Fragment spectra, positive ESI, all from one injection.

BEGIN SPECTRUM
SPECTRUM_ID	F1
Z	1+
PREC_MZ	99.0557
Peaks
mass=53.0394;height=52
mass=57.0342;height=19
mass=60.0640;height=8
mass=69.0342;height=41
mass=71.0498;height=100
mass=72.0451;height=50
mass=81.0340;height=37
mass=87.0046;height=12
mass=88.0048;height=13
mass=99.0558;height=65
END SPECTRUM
Likely formula C4H6N2O ([M+H]+, ion C4H7N2O+). RT 3.3 min.

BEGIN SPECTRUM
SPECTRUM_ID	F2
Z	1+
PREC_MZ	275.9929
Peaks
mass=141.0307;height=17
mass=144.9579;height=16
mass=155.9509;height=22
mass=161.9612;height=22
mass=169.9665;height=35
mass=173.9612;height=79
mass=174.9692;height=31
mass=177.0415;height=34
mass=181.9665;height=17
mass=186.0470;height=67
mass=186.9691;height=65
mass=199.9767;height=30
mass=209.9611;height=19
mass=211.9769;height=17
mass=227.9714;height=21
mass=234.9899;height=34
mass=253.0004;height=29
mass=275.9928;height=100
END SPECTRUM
Reads as inorganic or metal-containing ion. (p = 0.80). RT 3.3 min.

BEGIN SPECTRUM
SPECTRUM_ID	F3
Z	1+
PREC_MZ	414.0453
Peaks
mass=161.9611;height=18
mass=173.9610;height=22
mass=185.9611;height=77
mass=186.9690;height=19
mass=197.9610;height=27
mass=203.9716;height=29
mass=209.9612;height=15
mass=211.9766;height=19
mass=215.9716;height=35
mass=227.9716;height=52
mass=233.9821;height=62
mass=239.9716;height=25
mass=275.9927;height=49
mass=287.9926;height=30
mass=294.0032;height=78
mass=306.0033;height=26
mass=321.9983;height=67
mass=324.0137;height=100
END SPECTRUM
Reads as inorganic or metal-containing ion. (p = 0.80). RT 3.3 min.

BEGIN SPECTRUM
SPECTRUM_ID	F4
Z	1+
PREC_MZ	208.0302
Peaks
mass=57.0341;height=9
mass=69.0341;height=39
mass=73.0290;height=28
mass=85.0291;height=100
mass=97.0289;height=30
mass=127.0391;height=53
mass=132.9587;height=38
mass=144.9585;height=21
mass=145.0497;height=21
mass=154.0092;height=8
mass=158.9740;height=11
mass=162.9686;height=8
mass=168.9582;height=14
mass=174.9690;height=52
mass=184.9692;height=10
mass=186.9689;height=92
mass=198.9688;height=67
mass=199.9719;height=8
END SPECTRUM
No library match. No confident formula. RT 3.3 min.

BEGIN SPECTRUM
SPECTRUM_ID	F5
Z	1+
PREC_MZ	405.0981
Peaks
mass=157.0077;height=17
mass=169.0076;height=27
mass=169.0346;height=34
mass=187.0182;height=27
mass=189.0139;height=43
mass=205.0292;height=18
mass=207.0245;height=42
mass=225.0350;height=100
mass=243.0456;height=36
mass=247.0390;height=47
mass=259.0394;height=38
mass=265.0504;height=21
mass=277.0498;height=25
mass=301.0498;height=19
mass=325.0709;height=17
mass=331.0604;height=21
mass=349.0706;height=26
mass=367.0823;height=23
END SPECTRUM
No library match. No confident formula. Precursor loses C6H10O5 to 243.0456, C6H12O6 to 225.0350. RT 3.3 min.

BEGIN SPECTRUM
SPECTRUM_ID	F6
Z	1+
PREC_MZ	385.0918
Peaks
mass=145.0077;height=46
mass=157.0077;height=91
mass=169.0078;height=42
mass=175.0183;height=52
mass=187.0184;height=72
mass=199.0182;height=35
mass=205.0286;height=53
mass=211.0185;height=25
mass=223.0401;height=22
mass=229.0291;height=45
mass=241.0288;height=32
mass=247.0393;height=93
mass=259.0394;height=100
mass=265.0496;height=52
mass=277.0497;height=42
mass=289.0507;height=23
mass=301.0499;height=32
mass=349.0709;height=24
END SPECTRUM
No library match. Tentative formulas, best first: C12H21N2O10S+ (88% of fragment height). Precursor loses 2 H2O to 349.0709, C6H10O5 to 223.0401, C6H12O6 to 205.0286. RT 3.3 min.

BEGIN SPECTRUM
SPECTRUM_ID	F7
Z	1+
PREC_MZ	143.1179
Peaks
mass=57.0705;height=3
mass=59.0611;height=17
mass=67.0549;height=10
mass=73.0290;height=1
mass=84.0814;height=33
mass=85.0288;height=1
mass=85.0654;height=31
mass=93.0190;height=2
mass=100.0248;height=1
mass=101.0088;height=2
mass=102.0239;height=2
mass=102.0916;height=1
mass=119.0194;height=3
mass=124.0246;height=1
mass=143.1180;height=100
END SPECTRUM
Likely formula C7H14N2O ([M+H]+, ion C7H15N2O+). (p = 0.81). RT 3.4 min.
Peak assignments: 57.0705 = C4H9+; 59.0611 = C2H7N2+; 67.0549 = C5H7+; 84.0814 = C5H10N+; 85.0654 = C5H9O+; 143.1180 = C7H15N2O+ (precursor)

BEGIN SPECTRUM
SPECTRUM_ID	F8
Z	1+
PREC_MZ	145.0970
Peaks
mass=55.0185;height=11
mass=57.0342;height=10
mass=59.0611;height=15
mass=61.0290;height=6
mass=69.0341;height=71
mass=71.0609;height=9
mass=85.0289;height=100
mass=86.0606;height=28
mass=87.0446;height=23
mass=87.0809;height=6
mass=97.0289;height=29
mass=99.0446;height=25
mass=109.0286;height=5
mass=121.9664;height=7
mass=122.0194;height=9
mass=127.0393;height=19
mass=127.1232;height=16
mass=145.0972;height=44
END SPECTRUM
Likely formula C6H12N2O2 ([M+H]+, ion C6H13N2O2+). (p = 0.74). RT 3.4 min.
Peak assignments: 55.0185 = C3H3O+; 57.0342 = C3H5O+; 59.0611 = C2H7N2+; 61.0290 = C2H5O2+; 69.0341 = C4H5O+; 71.0609 = C3H7N2+; 85.0289 = C4H5O2+; 86.0606 = C4H8NO+; 87.0446 = C4H7O2+; 87.0809 = C5H11O+; 99.0446 = C5H7O2+; 145.0972 = C6H13N2O2+ (precursor)

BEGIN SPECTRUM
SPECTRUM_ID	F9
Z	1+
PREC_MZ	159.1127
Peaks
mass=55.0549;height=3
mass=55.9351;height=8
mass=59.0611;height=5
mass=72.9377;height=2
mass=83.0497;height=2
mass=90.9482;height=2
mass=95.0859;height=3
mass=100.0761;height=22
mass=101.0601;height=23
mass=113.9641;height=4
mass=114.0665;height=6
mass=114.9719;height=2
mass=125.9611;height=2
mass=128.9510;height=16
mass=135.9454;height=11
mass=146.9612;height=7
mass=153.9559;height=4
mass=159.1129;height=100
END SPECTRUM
Likely formula C7H14N2O2 ([M+H]+, ion C7H15N2O2+). RT 3.4 min.

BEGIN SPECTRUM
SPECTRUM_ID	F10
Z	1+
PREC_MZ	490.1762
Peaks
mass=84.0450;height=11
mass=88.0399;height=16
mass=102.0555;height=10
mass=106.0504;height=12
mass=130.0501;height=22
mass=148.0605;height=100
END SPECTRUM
Likely magnesium adduct ion: MgC17H30N4O11+. (p = 0.56). RT 3.4 min.

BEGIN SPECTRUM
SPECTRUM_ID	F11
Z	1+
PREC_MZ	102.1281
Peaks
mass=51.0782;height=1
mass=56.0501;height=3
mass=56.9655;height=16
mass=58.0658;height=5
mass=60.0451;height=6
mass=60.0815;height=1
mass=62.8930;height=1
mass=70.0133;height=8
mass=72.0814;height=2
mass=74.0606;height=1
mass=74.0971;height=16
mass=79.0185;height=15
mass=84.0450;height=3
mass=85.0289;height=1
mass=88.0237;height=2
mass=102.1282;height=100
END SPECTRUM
Ion formula probably C6H16N+. This scan alone may not settle the call. RT 3.4 min.

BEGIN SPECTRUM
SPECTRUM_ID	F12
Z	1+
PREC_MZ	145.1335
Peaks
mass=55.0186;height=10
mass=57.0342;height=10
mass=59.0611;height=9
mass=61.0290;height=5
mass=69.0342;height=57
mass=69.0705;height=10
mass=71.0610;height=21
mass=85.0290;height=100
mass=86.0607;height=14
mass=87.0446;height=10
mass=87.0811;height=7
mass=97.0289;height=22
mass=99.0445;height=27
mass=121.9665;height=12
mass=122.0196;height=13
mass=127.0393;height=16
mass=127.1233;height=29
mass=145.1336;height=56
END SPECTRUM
Likely formula C7H16N2O ([M+H]+, ion C7H17N2O+). RT 3.4 min.

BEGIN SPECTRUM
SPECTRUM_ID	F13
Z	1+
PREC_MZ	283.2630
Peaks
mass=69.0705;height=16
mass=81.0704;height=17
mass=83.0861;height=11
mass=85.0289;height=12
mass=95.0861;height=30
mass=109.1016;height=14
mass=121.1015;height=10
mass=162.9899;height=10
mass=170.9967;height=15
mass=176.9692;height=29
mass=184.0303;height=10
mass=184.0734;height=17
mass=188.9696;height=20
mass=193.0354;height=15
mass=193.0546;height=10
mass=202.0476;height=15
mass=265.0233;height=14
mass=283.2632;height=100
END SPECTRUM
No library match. No confident formula. By mass alone: 109.1016 C8H13+, 95.0861 C7H11+, 85.0289 C4H5O2+, 83.0861 C6H11+, 81.0704 C6H9+, 69.0705 C5H9+. RT 3.4 min.

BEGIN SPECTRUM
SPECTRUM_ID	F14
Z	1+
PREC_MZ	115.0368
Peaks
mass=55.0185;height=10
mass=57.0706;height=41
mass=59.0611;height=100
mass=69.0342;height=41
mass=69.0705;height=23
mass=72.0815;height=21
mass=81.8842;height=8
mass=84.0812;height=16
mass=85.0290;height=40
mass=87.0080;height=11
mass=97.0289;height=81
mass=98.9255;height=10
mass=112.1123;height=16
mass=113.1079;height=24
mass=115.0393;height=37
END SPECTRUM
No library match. No confident formula. RT 3.4 min.

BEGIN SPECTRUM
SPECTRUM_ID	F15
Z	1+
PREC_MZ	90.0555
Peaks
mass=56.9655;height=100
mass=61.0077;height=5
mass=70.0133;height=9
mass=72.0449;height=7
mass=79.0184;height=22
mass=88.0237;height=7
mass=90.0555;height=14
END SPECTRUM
Ion formula probably C3H8NO2+. Some main peaks are unassigned, so the spectrum may be mixed. RT 3.4 min.

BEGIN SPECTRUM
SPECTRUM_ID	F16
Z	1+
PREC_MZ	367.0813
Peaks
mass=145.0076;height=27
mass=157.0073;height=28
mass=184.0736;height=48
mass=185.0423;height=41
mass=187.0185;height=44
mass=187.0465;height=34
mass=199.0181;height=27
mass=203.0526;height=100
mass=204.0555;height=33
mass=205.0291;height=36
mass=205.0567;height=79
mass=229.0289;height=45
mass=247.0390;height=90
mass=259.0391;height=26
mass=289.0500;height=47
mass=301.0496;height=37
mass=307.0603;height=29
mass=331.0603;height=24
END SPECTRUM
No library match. Tentative formulas, best first: C12H19N2O9S+ (91% of fragment height). Precursor loses 2 H2O to 331.0603, C2H4O2 to 307.0603, C6H10O5 to 205.0291, C6H12O6 to 187.0185. RT 3.4 min.

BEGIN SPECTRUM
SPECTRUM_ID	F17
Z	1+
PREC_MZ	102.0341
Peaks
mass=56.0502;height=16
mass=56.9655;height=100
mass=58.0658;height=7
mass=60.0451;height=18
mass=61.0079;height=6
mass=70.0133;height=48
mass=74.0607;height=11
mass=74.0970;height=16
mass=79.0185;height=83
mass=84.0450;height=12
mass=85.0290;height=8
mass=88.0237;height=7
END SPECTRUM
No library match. No confident formula. RT 3.4 min.

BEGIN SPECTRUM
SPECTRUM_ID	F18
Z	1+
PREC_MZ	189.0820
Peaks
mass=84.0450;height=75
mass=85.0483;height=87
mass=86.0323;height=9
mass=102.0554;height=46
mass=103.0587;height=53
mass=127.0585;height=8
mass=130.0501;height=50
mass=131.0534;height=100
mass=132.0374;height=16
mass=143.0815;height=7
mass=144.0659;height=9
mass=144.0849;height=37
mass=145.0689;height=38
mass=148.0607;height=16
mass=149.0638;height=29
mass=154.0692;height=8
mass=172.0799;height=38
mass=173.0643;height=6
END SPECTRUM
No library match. No confident formula. By mass alone: 84.0450 C4H6NO+. Commonly read as 84.0450 (glutamate or glutamine fragment), though other structures fit. RT 3.5 min.

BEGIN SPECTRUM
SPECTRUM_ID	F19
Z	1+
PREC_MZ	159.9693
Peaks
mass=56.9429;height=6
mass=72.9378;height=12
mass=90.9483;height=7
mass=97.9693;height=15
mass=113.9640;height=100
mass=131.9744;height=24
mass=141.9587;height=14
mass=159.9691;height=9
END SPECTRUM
Reads as inorganic or metal-containing ion. (p = 0.80). RT 3.5 min.

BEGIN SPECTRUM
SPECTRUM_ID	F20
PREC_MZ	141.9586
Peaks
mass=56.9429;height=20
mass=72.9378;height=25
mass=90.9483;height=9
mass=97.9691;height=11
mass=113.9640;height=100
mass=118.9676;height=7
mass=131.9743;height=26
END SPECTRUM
Reads as inorganic or metal-containing ion. (p = 0.80). RT 3.5 min.

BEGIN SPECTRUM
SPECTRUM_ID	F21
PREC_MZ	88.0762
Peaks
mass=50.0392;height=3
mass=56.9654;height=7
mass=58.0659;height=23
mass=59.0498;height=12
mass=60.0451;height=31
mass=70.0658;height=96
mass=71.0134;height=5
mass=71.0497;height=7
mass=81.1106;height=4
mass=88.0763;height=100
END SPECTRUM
Likely formula C4H9NO ([M+H]+, ion C4H10NO+). (p = 0.89). RT 3.5 min.
Peak assignments: 58.0659 = C3H8N+; 59.0498 = C3H7O+; 60.0451 = C2H6NO+; 70.0658 = C4H8N+; 71.0497 = C4H7O+; 88.0763 = C4H10NO+ (precursor)
Structure candidates for C4H9NO [M+H]+, most likely first: N-ethylacetamide, CCNC(C)=O, p=43%; 3-methylazetidin-2-ol, CC1CNC1O, p=6%; 1-methylazetidin-2-ol, CN1CCC1O, p=6%; 2-methylazetidin-2-ol, CC1(O)CCN1, p=4%; other, p=41%

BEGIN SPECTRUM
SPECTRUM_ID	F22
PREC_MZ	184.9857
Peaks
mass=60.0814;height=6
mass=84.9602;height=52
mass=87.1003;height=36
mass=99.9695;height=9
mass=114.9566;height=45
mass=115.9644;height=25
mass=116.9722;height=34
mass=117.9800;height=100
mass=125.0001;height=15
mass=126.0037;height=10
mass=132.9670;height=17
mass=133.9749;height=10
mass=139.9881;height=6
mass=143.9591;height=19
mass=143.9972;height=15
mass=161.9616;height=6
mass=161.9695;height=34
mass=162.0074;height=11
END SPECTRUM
Reads as inorganic or metal-containing ion. This scan alone may not settle the call. (p = 0.78). RT 3.5 min.

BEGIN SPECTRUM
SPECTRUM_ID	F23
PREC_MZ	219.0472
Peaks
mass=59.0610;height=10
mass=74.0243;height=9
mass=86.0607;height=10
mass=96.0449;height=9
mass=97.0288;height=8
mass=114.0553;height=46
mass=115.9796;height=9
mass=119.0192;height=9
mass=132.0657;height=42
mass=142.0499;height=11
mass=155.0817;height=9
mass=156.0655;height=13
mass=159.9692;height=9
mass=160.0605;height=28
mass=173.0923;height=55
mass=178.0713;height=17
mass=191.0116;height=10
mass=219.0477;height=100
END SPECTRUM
Ion formula probably C6H12NaO7+. This ion alone may not settle the call. RT 3.5 min.

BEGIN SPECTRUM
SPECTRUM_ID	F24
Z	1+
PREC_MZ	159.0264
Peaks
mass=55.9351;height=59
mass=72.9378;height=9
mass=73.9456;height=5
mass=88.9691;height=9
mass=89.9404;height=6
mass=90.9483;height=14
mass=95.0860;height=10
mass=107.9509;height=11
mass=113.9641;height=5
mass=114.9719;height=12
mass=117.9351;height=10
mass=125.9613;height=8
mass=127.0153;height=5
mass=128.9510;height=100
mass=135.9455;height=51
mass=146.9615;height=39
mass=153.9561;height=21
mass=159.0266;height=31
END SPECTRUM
Reads as inorganic or metal-containing ion. (p = 0.80). RT 3.5 min.

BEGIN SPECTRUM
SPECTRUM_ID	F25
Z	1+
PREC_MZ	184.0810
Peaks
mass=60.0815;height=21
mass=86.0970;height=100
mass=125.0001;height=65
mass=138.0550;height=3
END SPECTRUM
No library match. No confident formula. By mass alone: 86.0970 C5H12N+, 60.0815 C3H10N+. RT 3.5 min.

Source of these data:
Sample origin: Gossypium
Instrument: Q Exactive
Preparation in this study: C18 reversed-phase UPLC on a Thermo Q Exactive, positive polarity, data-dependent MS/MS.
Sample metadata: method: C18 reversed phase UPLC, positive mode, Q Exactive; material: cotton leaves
Title: Massive Cotton pos gutcontent faeces
